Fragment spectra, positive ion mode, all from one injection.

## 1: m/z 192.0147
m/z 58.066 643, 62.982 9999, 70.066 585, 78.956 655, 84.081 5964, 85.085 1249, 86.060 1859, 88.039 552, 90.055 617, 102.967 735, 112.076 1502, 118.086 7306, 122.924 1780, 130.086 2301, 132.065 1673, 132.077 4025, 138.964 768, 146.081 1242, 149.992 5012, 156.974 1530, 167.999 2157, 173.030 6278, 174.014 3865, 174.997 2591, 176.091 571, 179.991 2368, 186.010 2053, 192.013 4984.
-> Small ions: 88.039 C3H6NO2+. No confident formula. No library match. It comes off at 0.3 min.

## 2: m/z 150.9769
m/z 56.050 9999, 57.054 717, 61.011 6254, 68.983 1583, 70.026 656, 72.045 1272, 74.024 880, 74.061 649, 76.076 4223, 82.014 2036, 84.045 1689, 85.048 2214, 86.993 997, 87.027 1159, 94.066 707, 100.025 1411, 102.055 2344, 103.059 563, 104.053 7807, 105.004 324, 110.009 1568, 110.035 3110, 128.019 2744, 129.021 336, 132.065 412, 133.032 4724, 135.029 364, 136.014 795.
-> No confident formula. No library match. It comes off at 0.3 min.

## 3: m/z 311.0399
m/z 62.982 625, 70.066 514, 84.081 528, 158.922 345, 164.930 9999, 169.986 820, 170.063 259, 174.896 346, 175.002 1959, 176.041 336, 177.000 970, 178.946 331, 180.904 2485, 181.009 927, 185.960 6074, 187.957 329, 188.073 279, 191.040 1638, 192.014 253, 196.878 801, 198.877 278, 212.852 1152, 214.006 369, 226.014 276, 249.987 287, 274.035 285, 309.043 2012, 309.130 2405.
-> Small ions: 84.081 C5H10N+, 70.066 C4H8N+. No confident formula. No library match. It comes off at 0.3 min.

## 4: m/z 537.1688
m/z 84.045 224, 104.107 805 "C5H14NO+", 112.050 602 "C4H6N3O+", 137.046 9999, 138.050 406, 148.004 788, 152.056 205, 159.027 647, 163.978 1227, 164.930 501, 169.986 2075, 180.904 851, 185.038 228, 185.960 890, 196.877 633, 201.934 293, 231.043 1102, 291.070 240.
-> [2M+H]+ of C10H12N4O5, probably Inosine, O=c1nc[nH]c2c1ncn2C1OC(CO)C(O)C1O. Another ion of the same compound would help confirm this. It comes off at 0.4 min.

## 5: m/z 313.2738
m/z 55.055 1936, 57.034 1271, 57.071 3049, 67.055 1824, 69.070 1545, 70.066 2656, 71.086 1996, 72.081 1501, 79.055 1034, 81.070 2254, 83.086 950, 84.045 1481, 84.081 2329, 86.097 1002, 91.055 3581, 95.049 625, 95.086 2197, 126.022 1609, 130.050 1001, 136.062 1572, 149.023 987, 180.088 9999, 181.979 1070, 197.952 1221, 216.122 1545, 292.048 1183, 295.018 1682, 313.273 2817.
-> Small ions: 95.086 C7H11+, 95.049 C6H7O+, 91.055 C7H7+, 86.097 C5H12N+, 84.081 C5H10N+, 84.045 C4H6NO+, 83.086 C6H11+, 81.070 C6H9+, 79.055 C6H7+, 72.081 C4H10N+, 71.086 C5H11+, 70.066 C4H8N+, 69.070 C5H9+, 67.055 C5H7+, 57.071 C4H9+, 57.034 C3H5O+, 55.055 C4H7+. No confident formula. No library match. It comes off at 0.7 min.

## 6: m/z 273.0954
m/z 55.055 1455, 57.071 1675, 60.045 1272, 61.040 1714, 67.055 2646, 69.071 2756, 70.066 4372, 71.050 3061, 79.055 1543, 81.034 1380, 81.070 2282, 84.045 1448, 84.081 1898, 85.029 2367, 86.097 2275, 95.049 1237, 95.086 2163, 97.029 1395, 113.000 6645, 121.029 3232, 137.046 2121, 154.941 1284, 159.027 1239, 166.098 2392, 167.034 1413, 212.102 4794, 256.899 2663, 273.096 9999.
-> Small ions: 166.098 C8H12N3O+, 97.029 C5H5O2+, 95.086 C7H11+, 95.049 C6H7O+, 86.097 C5H12N+, 85.029 C4H5O2+, 84.081 C5H10N+, 84.045 C4H6NO+, 81.070 C6H9+, 81.034 C5H5O+, 79.055 C6H7+, 71.050 C4H7O+, 70.066 C4H8N+, 69.071 C5H9+, 67.055 C5H7+, 60.045 C2H6NO+, 57.071 C4H9+, 55.055 C4H7+. No confident formula. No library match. It comes off at 0.7 min.

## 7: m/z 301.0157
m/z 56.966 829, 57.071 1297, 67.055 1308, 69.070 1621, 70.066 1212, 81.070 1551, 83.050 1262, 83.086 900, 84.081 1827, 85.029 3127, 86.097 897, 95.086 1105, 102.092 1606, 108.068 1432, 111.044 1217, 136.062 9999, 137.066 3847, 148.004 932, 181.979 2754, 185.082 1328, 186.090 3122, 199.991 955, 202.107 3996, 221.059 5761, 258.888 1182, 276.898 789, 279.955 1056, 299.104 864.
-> Small ions: 95.086 C7H11+, 86.097 C5H12N+, 85.029 C4H5O2+, 84.081 C5H10N+, 83.086 C6H11+, 83.050 C5H7O+, 81.070 C6H9+, 70.066 C4H8N+, 69.070 C5H9+, 67.055 C5H7+, 57.071 C4H9+. No confident formula. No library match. It comes off at 0.8 min.

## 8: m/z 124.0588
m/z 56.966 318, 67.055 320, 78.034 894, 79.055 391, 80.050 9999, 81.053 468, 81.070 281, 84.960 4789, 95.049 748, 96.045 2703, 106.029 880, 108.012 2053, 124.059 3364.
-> No confident formula. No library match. It comes off at 1.1 min.

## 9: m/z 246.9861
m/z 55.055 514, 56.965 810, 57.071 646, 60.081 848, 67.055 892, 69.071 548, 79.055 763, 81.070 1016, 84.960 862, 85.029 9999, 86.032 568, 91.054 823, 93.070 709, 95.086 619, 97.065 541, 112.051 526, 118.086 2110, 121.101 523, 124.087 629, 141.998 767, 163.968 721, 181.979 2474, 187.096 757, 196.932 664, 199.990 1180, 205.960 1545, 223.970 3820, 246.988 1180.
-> No confident formula. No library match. It comes off at 1.3 min.

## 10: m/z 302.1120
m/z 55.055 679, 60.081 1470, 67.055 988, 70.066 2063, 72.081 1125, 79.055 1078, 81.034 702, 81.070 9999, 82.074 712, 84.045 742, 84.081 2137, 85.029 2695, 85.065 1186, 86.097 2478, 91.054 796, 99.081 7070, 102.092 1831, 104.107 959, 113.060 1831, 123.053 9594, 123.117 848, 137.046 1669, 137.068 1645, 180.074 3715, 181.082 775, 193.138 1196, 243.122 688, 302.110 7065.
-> Small ions: 123.117 C9H15+, 104.107 C5H14NO+, 102.092 C5H12NO+, 99.081 C6H11O+, 91.054 C7H7+, 86.097 C5H12N+, 85.065 C5H9O+, 85.029 C4H5O2+, 84.081 C5H10N+, 84.045 C4H6NO+, 81.070 C6H9+, 81.034 C5H5O+, 79.055 C6H7+, 72.081 C4H10N+, 70.066 C4H8N+, 67.055 C5H7+, 60.081 C3H10N+, 55.055 C4H7+. No confident formula. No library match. It comes off at 2.2 min.

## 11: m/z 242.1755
m/z 55.055 1730 "C4H7+", 67.055 2220 "C5H7+", 69.070 2023 "C5H9+", 70.066 1516 "C4H8N+", 71.050 1133 "C4H7O+", 79.055 2573 "C6H7+", 81.034 1883 "C5H5O+", 81.070 3091 "C6H9+", 83.050 1539 "C5H7O+", 84.081 1564 "C5H10N+", 85.029 1440 "C4H5O2+", 86.061 1153 "C4H8NO+", 86.097 1285 "C5H12N+", 87.044 1379 "C4H7O2+", 91.055 1983 "C7H7+", 93.070 2210 "C7H9+", 95.050 1274 "C6H7O+", 95.086 2392 "C7H11+", 100.076 3596 "C5H10NO+", 105.070 1730 "C8H9+", 107.049 1086 "C7H7O+", 109.065 1279 "C7H9O+", 117.070 1167 "C9H9+", 119.086 1113 "C9H11+", 121.065 1040 "C8H9O+", 128.071 9999 "C6H10NO2+", 135.081 1075, 242.174 3986 "precursor".
-> Tentative composition C13H24NO3+. It comes off at 2.2 min.

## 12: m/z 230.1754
m/z 55.055 674 "C4H7+", 56.050 216, 56.965 221, 60.081 291, 67.055 615 "C5H7+", 69.070 513 "C5H9+", 70.066 1083 "C4H8N+", 71.073 259, 72.045 283, 72.081 1396 "C4H10N+", 79.055 337, 81.070 435 "C6H9+", 82.066 406 "C5H8N+", 84.081 398, 91.055 363, 93.070 340, 95.086 542 "C7H11+", 105.070 284, 109.101 216, 117.070 213, 127.032 516, 129.070 244, 142.086 615 "C7H12NO2+ (C5H12O lost)", 156.175 224, 166.159 1160 "C11H20N+ (CH2O2 + H2O lost)", 184.169 9999 "C11H22NO+ (CH2O2 lost)", 185.173 1083, 230.175 1838 "precursor".
-> Likely formula C12H23NO3 ([M+H]+, ion C12H24NO3+). It comes off at 2.2 min.

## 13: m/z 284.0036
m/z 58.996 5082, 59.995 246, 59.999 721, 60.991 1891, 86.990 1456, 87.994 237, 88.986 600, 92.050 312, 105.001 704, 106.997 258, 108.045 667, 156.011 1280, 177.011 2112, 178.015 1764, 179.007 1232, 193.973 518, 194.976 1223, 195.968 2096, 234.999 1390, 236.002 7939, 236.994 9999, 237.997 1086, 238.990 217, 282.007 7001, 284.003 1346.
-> Mass differences fit CH4S to 236.002. No confident formula. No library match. It comes off at 2.4 min.

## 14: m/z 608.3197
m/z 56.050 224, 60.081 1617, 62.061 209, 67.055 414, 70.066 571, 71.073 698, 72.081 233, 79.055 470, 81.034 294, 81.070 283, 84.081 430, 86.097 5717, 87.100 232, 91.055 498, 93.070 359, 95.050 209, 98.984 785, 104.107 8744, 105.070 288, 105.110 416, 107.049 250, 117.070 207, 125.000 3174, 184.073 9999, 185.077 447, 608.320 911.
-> Formula candidates: C28H51NO11P+ (94% of fragment height). Top candidate: [M+H]+ of C28H50NO11P. Assuming C28H51NO11P+: assigned ions: 184.073 C5H15NO4P+, 125.000 C2H6O4P+, 104.107 C5H14NO+, 98.984 H4O4P+, 91.055 C7H7+, 86.097 C5H12N+, 84.081 C5H10N+, 79.055 C6H7+, 70.066 C4H8N+, 67.055 C5H7+, 60.081 C3H10N+. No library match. It comes off at 2.4 min.

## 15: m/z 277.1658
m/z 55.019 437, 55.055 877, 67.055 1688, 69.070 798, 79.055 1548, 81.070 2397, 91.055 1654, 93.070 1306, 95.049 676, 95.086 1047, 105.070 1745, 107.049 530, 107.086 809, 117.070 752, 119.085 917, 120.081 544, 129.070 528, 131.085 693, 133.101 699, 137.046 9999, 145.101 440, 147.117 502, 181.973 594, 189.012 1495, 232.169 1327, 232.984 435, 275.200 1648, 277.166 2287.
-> Small ions: 147.117 C11H15+, 133.101 C10H13+, 131.085 C10H11+, 129.070 C10H9+, 120.081 C8H10N+, 119.085 C9H11+, 117.070 C9H9+, 107.086 C8H11+, 105.070 C8H9+, 95.086 C7H11+, 81.070 C6H9+, 69.070 C5H9+, 67.055 C5H7+, 55.055 C4H7+. Formula candidates: C14H21N4O2+ (86% of fragment height). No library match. It comes off at 2.5 min.

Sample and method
Organism: Mus musculus
Instrument: Q Exactive
Run details: latitude and longitude as deposited: 35.19 N, 97.44 W; treatment: carnitine; material: heart slices; method: C8 column, positive mode, Q Exactive; extract: methanol-water (1:1)
Title: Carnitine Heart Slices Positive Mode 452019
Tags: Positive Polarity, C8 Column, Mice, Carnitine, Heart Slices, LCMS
